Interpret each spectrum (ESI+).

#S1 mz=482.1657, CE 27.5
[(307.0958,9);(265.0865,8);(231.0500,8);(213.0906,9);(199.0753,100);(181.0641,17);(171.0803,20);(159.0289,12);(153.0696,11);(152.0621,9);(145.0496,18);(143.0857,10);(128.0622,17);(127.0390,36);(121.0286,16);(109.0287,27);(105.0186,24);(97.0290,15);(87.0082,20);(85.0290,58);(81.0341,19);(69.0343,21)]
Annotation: Candidate ion formulas, none certain: C22H28NO11+, score 0.88. The first would be C22H24O11 as [M+NH4]+. Under C22H28NO11+: peaks explained: 265.0865 C17H13O3+, 231.0500 C9H11O7+, 213.0906 C14H13O2+, 199.0753 C13H11O2+, 181.0641 C13H9O+, 171.0803 C12H11O+, 159.0289 C6H7O5+, 153.0696 C12H9+, 145.0496 C6H9O4+, 143.0857 C11H11+, 127.0390 C6H7O3+, 121.0286 C7H5O2+, 109.0287 C6H5O2+, 105.0186 C3H5O4+, 97.0290 C5H5O2+, 87.0082 C3H3O3+, 85.0290 C4H5O2+, 81.0341 C5H5O+, 69.0343 C4H5O+.

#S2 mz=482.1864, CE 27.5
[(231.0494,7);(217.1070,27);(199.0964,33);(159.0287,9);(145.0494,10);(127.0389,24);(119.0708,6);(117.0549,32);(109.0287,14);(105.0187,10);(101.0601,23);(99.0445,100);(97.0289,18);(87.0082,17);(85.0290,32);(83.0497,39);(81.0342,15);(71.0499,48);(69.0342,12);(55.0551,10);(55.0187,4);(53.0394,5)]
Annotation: Small ions: 127.0389 C6H7O3+, 119.0708 C5H11O3+, 117.0549 C5H9O3+, 109.0287 C6H5O2+, 105.0187 C3H5O4+, 101.0601 C5H9O2+, 99.0445 C5H7O2+, 97.0289 C5H5O2+, 87.0082 C3H3O3+, 85.0290 C4H5O2+, 83.0497 C5H7O+.

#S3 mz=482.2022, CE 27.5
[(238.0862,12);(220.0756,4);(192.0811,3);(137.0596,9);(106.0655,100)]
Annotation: Best ion formula, uncertain: C23H32NO10+.
Annotated peaks: 238.0862 = C15H12NO2+; 220.0756 = C15H10NO+; 137.0596 = C8H9O2+; 106.0655 = C7H8N+

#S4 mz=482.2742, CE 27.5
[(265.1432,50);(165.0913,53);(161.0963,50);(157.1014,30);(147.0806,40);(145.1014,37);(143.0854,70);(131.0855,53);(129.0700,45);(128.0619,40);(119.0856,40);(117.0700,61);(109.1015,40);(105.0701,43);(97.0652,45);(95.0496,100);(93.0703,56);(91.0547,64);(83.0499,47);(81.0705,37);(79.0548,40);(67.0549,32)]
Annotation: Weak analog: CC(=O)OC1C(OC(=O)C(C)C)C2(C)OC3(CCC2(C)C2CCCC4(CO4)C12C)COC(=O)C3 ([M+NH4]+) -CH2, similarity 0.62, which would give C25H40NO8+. Candidate ion formulas, none certain: C25H40NO8+, score 0.63. Under C25H40NO8+: fragments: 265.1432 C15H21O4+, 165.0913 C10H13O2+, 161.0963 C11H13O+, 157.1014 C12H13+, 147.0806 C10H11O+, 145.1014 C11H13+, 143.0854 C11H11+, 131.0855 C10H11+, 129.0700 C10H9+, 119.0856 C9H11+, 117.0700 C9H9+, 109.1015 C8H13+, 105.0701 C8H9+, 97.0652 C6H9O+, 95.0496 C6H7O+, 93.0703 C7H9+, 91.0547 C7H7+, 83.0499 C5H7O+, 81.0705 C6H9+, 79.0548 C6H7+, 67.0549 C5H7+.

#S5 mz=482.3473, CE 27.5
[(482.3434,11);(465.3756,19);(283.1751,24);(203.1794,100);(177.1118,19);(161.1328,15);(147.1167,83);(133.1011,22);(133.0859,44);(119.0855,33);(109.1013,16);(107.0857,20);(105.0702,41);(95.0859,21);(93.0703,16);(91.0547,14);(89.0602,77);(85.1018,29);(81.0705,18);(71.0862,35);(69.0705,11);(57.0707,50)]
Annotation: Candidate ion formulas, none certain: C27H48NO6+, score 0.82. Under C27H48NO6+: fragment formulas: 203.1794 C15H23+, 161.1328 C12H17+, 147.1167 C11H15+, 133.1011 C10H13+, 119.0855 C9H11+, 109.1013 C8H13+, 107.0857 C8H11+, 105.0702 C8H9+, 95.0859 C7H11+, 93.0703 C7H9+, 91.0547 C7H7+, 85.1018 C6H13+, 81.0705 C6H9+, 71.0862 C5H11+, 69.0705 C5H9+, 57.0707 C4H9+.

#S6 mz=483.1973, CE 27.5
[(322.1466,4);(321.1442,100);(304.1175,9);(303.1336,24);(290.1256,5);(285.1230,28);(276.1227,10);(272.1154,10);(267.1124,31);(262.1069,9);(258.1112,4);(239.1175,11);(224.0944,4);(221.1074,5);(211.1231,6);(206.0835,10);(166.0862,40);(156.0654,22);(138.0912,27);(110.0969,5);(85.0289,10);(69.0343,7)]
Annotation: Likely formula C22H30N2O10 ([M+H]+, ion C22H31N2O10+).
Annotated peaks: 321.1442 = C16H21N2O5+; 304.1175 = C16H18NO5+; 303.1336 = C16H19N2O4+; 285.1230 = C16H17N2O3+; 276.1227 = C15H18NO4+; 262.1069 = C14H16NO4+; 239.1175 = C15H15N2O+; 221.1074 = C15H13N2+; 211.1231 = C14H15N2+; 166.0862 = C9H12NO2+; 156.0654 = C7H10NO3+; 138.0912 = C8H12NO+; 110.0969 = C7H12N+; 85.0289 = C4H5O2+; 69.0343 = C4H5O+

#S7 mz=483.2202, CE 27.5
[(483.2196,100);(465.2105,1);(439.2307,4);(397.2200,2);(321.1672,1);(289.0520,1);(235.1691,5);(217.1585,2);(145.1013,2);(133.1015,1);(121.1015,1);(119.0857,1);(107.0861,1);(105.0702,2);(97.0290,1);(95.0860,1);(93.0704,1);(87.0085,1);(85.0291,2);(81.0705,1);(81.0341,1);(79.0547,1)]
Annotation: Candidate ion formulas, none certain: C22H36NaO10+, score 0.75. The first would be C22H36O10 as [M+Na]+. Under C22H36NaO10+: main product ions: 465.2105 C22H34NaO9+, 439.2307 C21H36NaO8+, 397.2200 C19H34NaO7+, 321.1672 C16H26NaO5+, 235.1691 C15H23O2+, 217.1585 C15H21O+, 145.1013 C11H13+, 133.1015 C10H13+, 121.1015 C9H13+, 119.0857 C9H11+, 107.0861 C8H11+, 105.0702 C8H9+, 97.0290 C5H5O2+, 95.0860 C7H11+, 93.0704 C7H9+, 87.0085 C3H3O3+, 85.0291 C4H5O2+, 81.0705 C6H9+, 81.0341 C5H5O+, 79.0547 C6H7+. Precursor loses H2O to 465.2105, CO2 to 439.2307, C3H2O3 to 397.2200, C6H10O5 to 321.1672.

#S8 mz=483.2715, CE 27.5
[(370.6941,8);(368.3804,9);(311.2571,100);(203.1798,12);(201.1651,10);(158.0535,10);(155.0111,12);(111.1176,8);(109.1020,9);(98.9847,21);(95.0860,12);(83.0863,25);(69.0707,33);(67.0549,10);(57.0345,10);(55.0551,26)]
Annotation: The ion is C22H44O9P+. Class: Glycerophospholipids.
Annotated peaks: 203.1798 = C15H23+; 155.0111 = C3H8O5P+; 111.1176 = C8H15+; 109.1020 = C8H13+; 98.9847 = H4O4P+; 95.0860 = C7H11+; 83.0863 = C6H11+; 69.0707 = C5H9+; 67.0549 = C5H7+; 57.0345 = C3H5O+; 55.0551 = C4H7+

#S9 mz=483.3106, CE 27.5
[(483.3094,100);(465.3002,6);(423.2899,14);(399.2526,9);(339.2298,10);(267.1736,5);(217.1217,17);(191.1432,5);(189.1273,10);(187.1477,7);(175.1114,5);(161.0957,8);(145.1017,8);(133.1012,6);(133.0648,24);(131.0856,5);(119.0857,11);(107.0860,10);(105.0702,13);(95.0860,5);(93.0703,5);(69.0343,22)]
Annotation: Best ion formula, uncertain: C30H43O5+. This spectrum alone may not be enough to confirm it.
Annotated peaks: 483.3094 = C30H43O5+ (precursor); 465.3002 = C30H41O4+ loss of H2O; 423.2899 = C28H39O3+ loss of C2H4O2; 399.2526 = C25H35O4+ loss of C5H8O; 217.1217 = C14H17O2+; 191.1432 = C13H19O+; 189.1273 = C13H17O+; 187.1477 = C14H19+; 175.1114 = C12H15O+; 161.0957 = C11H13O+; 145.1017 = C11H13+; 133.1012 = C10H13+; 133.0648 = C9H9O+; 131.0856 = C10H11+; 119.0857 = C9H11+; 107.0860 = C8H11+; 105.0702 = C8H9+; 95.0860 = C7H11+; 93.0703 = C7H9+; 69.0343 = C4H5O+

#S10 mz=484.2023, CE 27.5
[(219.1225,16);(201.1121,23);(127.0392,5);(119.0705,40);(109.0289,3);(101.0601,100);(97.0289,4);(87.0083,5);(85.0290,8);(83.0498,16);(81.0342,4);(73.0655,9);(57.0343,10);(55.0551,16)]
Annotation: Likely formula C19H30O13 ([M+NH4]+, ion C19H34NO13+).
Annotated peaks: 219.1225 = C10H19O5+; 201.1121 = C10H17O4+; 127.0392 = C6H7O3+; 119.0705 = C5H11O3+; 101.0601 = C5H9O2+; 97.0289 = C5H5O2+; 87.0083 = C3H3O3+; 85.0290 = C4H5O2+; 83.0498 = C5H7O+; 73.0655 = C4H9O+; 57.0343 = C3H5O+; 55.0551 = C4H7+

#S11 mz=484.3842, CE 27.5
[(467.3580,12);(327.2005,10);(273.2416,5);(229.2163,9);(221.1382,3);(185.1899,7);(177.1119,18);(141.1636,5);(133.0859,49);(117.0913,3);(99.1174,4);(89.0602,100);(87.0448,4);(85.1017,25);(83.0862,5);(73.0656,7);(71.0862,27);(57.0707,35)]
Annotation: Tentatively CCCCCCCCCCOCCOCCOCCOCCOCCOCCOCCO or a related isomer (C24H50O8, [M+NH4]+). Class: Organooxygen compounds.
Possible structures for C24H50O8 [M+NH4]+ (probability): CCCCCCCCCCOCCOCCOCCOCCOCCOCCOCCO: 68%; other: 32%
Annotated peaks: 467.3580 = C24H51O8+ loss of NH3; 229.2163 = C14H29O2+; 185.1899 = C12H25O+; 177.1119 = C8H17O4+; 141.1636 = C10H21+; 133.0859 = C6H13O3+; 89.0602 = C4H9O2+; 85.1017 = C6H13+; 83.0862 = C6H11+; 73.0656 = C4H9O+; 71.0862 = C5H11+; 57.0707 = C4H9+

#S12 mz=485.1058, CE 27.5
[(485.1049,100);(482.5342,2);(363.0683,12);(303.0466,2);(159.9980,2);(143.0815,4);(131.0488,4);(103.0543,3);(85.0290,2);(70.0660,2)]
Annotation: Small ions: 143.0815 C6H11N2O2+, 131.0488 C9H7O+, 103.0543 C8H7+, 85.0290 C4H5O2+.

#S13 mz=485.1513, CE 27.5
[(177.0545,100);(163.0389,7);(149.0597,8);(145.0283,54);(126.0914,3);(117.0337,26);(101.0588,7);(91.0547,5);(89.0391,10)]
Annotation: Candidate ion formulas, none certain: C19H25N4O11+, score 0.36. Small ions: 91.0547 C7H7+, 89.0391 C7H5+.

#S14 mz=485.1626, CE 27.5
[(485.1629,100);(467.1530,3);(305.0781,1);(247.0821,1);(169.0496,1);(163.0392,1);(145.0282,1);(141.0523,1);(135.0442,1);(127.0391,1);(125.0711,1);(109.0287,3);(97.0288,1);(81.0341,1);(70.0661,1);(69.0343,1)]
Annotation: Candidate ion formulas, none certain: C18H25N6O10+, score 0.18. Precursor loses H2O to 467.1530. Small ions: 169.0496 C8H9O4+, 127.0391 C6H7O3+, 125.0711 C6H9N2O+, 109.0287 C6H5O2+, 97.0288 C5H5O2+, 81.0341 C5H5O+.

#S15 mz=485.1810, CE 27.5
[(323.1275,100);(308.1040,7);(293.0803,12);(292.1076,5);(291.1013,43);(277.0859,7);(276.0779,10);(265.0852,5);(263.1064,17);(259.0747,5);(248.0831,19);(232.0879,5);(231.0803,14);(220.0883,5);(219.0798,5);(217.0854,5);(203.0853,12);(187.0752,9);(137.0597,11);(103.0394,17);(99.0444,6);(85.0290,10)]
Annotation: Best ion formula, uncertain: C26H29O9+.
Annotated peaks: 323.1275 = C20H19O4+; 293.0803 = C18H13O4+; 291.1013 = C19H15O3+; 277.0859 = C18H13O3+; 276.0779 = C18H12O3+•; 263.1064 = C18H15O2+; 259.0747 = C18H11O2+; 248.0831 = C17H12O2+•; 231.0803 = C17H11O+; 219.0798 = C16H11O+; 217.0854 = C13H13O3+; 203.0853 = C16H11+; 187.0752 = C12H11O2+; 137.0597 = C8H9O2+; 103.0394 = C4H7O3+; 99.0444 = C5H7O2+; 85.0290 = C4H5O2+
